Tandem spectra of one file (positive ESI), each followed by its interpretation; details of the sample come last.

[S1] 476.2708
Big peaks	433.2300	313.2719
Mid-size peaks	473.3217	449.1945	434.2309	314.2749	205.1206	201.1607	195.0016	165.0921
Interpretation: A weak lead: LPE 16:0, C21H44NO7P, [M+Na]+. Elutes at 425 s.

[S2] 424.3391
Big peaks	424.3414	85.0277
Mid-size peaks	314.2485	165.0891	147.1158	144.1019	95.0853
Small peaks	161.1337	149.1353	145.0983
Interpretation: Composition C25H46NO4+; not identified further. Elutes at 428 s.

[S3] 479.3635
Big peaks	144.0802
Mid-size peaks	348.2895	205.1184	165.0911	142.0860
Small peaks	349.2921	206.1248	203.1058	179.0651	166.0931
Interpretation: Low-mass fragments fit 165.0911 C10H13O2+, 144.0802 C10H10N+, 142.0860 C7H12NO2+. Formula candidates: C28H51N2O2S+ 0.56. The first would be C28H50N2O2S as [M+H]+. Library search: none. Elutes at 430 s.

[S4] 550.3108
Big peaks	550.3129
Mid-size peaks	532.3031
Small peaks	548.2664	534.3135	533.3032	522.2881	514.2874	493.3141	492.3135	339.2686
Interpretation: Losses from the precursor: H2O to 532.3031. Ion C31H45NNaO6+, likely [M+Na]+ of C31H45NO6; structure open. Class: Steroids and steroid derivatives. A better scan would help confirm this. Elutes at 432 s.
Candidates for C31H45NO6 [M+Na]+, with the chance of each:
CC(CCC(=O)Nc1ccc(O)c(C(=O)O)c1)C1CCC2C3C(O)CC4CC(O)CCC4(C)C3CCC12C (10%)
CC(CCC(=O)Nc1ccc(O)c(C(=O)O)c1)C1CCC2C3CCC4CC(O)CCC4(C)C3CC(O)C12C (in silico) (10%)
CC(CCC(=O)c1ccc(O)c(C(=O)O)c1N)C1CCC2C3C(O)CC4CC(O)CCC4(C)C3CCC12C (3%)
something else (77%)

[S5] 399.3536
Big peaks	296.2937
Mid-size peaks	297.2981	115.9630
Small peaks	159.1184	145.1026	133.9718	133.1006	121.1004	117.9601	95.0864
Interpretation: Ion C23H47N2O3+, likely [M+H]+ of C23H46N2O3; structure open. Elutes at 435 s.
Candidates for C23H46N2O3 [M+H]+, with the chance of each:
pendecamaine, CCCCCCCCCCCCCCCC(=O)NCCC[N+](C)(C)CC(=O)[O-] (52%)
something else (48%)

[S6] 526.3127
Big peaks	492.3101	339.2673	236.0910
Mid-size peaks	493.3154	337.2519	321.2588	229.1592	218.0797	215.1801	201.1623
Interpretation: No formula scored well. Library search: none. Elutes at 436 s.

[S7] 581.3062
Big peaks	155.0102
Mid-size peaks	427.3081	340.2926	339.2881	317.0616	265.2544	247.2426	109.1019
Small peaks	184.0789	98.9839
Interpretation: A weak lead: LPI 18:1, C27H51O12P, [M+H-H2O]+. A better scan would help confirm this. Elutes at 436 s.

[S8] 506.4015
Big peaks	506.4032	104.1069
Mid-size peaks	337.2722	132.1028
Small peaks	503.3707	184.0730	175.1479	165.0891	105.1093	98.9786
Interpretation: Low-mass fragments fit 104.1069 C5H14NO+. Formula candidates: C27H56NO7+ 0.25. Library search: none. Elutes at 436 s.

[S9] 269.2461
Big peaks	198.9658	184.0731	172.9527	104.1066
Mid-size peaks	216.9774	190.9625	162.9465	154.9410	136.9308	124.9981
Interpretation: No formula scored well. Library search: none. Elutes at 440 s.

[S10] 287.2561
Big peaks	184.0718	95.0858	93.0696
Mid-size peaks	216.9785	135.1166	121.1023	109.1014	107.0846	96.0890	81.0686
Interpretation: No formula scored well. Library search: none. Elutes at 442 s.

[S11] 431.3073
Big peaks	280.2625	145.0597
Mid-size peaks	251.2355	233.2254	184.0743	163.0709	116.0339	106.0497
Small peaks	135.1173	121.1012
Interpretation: [M+H]+ of C22H42N2O6; a weak lead is N-3-hydroxy-13-methyl-hexadecanoyl glycyl-serine, CC(C)CCCCCCCCCCCC(O)CC(=O)NCC(=O)NC(CO)C(=O)O or something close to it. Elutes at 443 s.
Candidates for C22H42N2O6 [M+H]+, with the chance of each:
N-3-hydroxy-13-methyl-hexadecanoyl glycyl-serine, CC(C)CCCCCCCCCCCC(O)CC(=O)NCC(=O)NC(CO)C(=O)O (61%)
CCCCCCCCCCCCCCC(O)CC(=O)NCC(=O)NC(CO)C(=O)O (in silico) (4%)
something else (35%)

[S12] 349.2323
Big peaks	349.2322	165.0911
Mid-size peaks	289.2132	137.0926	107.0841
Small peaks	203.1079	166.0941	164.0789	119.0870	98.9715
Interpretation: Losses from the precursor: C2H4O2 to 289.2132. Best ion formula, uncertain: C19H34NaO4+. This ion alone may not settle the call. Elutes at 444 s.

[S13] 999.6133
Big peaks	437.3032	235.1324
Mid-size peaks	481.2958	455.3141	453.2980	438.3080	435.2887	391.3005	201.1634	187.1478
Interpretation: No formula scored well. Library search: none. Elutes at 444 s.

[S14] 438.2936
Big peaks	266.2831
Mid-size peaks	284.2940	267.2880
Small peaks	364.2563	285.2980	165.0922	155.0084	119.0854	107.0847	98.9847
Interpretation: A weak lead: LPE O-16:1, C21H44NO6P, [M+H]+. A better scan would help confirm this. Elutes at 448 s.

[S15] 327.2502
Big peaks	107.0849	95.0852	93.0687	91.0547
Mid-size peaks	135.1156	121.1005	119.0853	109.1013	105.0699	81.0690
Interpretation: Ion C19H35O4+, likely [M+H]+ of C19H34O4; structure open. Elutes at 451 s.
Candidates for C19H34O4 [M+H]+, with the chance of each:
Avocadyne Acetate, C#CCCCCCCCCCCCC(O)CC(O)COC(C)=O (30%)
1,2-dihydroxyheptadec-16-yn-4-yl acetate, C#CCCCCCCCCCCCC(CC(O)CO)OC(C)=O (5%)
something else (65%)

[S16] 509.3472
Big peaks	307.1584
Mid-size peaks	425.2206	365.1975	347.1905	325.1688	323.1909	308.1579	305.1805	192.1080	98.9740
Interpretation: No formula scored well. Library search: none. Elutes at 451 s.

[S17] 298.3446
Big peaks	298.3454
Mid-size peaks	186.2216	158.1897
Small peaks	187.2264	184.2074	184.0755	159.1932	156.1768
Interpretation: Best ion formula, uncertain: C20H44N+. This spectrum alone may not be enough to confirm it. Elutes at 452 s.

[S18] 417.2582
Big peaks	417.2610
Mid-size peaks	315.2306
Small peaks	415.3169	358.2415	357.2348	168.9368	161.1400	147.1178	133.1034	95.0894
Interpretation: Best ion formula, uncertain: C23H38NaO5+. A better scan would help confirm this. Elutes at 452 s.

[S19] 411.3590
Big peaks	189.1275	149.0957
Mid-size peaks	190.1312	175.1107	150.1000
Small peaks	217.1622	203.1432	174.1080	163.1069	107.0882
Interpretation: [M+H]+ of C29H46O; a weak lead is CC(C)=CCCC(C)CCCC(C)=CCCC1(C)CCc2cc(C)c(C)c(C)c2O1 or something close to it. Elutes at 455 s.
Candidates, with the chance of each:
CC(C)=CCCC(C)CCCC(C)=CCCC1(C)CCc2cc(C)c(C)c(C)c2O1 as [M+H]+ (9%)
CC(C)=CCCC(C)CCCC(C)CCCC1(C)CCc2c(C)c(O)c(C)c(C)c2O1 as [M+H-H2O]+ (6%)
CC(C)=CCCC(C)CCCC(C)=CCCC1(C)CCc2c(C)cc(C)c(C)c2O1 as [M+H]+ (in silico) (3%)
something else (82%)

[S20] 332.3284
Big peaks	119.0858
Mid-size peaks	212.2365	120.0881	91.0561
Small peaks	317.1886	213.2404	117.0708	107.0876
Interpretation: [M]+ of C23H42N; a weak lead is dodecyl-[(4-ethylphenyl)methyl]-dimethylazanium, CCCCCCCCCCCC[N+](C)(C)Cc1ccc(CC)cc1 or something close to it. A better scan would help confirm this. Elutes at 456 s.
Candidates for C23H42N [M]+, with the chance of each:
dodecyl-[(4-ethylphenyl)methyl]-dimethylazanium, CCCCCCCCCCCC[N+](C)(C)Cc1ccc(CC)cc1 (51%)
something else (49%)

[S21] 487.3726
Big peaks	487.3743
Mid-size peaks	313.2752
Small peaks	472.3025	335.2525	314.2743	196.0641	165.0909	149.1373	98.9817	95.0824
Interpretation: Best ion formula, uncertain: C29H52NaO4+. This ion alone may not settle the call. Elutes at 456 s.

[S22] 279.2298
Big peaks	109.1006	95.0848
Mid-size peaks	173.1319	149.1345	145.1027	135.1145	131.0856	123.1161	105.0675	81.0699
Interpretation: Composition C18H31O2+; not identified further. A better scan would help confirm this. Elutes at 458 s.

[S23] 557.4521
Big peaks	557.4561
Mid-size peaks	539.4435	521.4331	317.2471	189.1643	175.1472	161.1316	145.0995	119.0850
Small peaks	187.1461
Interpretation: Losses from the precursor: H2O to 539.4435, 2 H2O to 521.4331. Best ion formula, uncertain: C36H61O4+. A better scan would help confirm this. Elutes at 459 s.

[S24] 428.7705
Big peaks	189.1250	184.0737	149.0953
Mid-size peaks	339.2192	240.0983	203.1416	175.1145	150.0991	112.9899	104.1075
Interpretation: Low-mass fragments fit 104.1075 C5H14NO+. No formula scored well. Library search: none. Elutes at 461 s.

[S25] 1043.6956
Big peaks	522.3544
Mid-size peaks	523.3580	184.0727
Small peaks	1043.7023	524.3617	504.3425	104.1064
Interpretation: Composition C52H105N2O14P2+; not identified further. Much of the strong signal is not assigned to this ion. Elutes at 462 s.

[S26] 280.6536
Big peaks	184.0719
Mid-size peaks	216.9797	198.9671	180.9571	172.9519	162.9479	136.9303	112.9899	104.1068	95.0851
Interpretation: Reads as inorganic or metal-containing ion. Elutes at 462 s.

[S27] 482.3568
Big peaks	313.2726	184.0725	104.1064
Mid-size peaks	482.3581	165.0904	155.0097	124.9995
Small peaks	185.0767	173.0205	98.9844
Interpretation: A weak lead: PC O-16:0, C24H52NO6P, [M+H]+. Elutes at 463 s.

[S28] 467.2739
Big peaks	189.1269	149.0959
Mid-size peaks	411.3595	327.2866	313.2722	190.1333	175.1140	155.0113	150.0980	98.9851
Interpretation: A weak lead: LPG 16:0, C22H45O9P, [M+H-H2O]+. This ion alone may not settle the call. Elutes at 464 s.

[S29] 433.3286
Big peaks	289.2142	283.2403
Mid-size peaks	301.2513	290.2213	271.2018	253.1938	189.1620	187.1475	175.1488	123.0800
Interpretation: Best ion formula, uncertain: C27H45O4+. A better scan would help confirm this. Elutes at 472 s.
Candidates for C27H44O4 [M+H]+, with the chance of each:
Gitogenin, CC1CCC2(OC1)OC1CC3C4CCC5CC(O)C(O)CC5(C)C4CCC3(C)C1C2C (33%)
Chlorogenin, CC1CCC2(OC1)OC1CC3C4CC(O)C5CC(O)CCC5(C)C4CCC3(C)C1C2C (3%)
5beta-spirostan-1beta,3alpha-diol, CC1CCC2(OC1)OC1CC3C4CCC5CC(O)CC(O)C5(C)C4CCC3(C)C1C2C (3%)
something else (61%)

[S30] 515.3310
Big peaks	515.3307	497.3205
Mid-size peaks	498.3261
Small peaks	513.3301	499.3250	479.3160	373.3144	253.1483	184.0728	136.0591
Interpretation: Best ion formula, uncertain: C29H48NaO6+. Elutes at 473 s.

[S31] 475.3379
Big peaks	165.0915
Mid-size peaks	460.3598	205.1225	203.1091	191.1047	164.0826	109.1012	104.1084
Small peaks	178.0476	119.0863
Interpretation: Best ion formula, uncertain: C29H47O5+. Elutes at 473 s.

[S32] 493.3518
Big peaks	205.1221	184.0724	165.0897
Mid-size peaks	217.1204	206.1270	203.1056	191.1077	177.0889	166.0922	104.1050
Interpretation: No formula scored well. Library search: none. Elutes at 473 s.

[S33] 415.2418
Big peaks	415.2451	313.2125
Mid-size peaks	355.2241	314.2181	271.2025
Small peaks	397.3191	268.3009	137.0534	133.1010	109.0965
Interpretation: Best ion formula, uncertain: C23H36NaO5+. A better scan would help confirm this. Elutes at 474 s.
Candidates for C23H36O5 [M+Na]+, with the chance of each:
CC(=O)OC1CC(C)CCC=C(C=O)C(OC(C)=O)C1C(C)CCC=C(C)C (in silico) (7%)
CC(=O)OC1(OC(C)=O)CC2C(CCC3CCCCC32C)C2CCC(O)C21C (3%)
something else (90%)

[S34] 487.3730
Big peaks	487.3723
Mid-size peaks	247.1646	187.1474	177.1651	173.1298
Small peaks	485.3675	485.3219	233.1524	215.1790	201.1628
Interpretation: No formula scored well. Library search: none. Elutes at 482 s.

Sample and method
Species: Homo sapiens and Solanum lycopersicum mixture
MS platform: maXis
Serum percent: 25
Extract: 70/30 methanol/water, SPE Oasis HLB
Material: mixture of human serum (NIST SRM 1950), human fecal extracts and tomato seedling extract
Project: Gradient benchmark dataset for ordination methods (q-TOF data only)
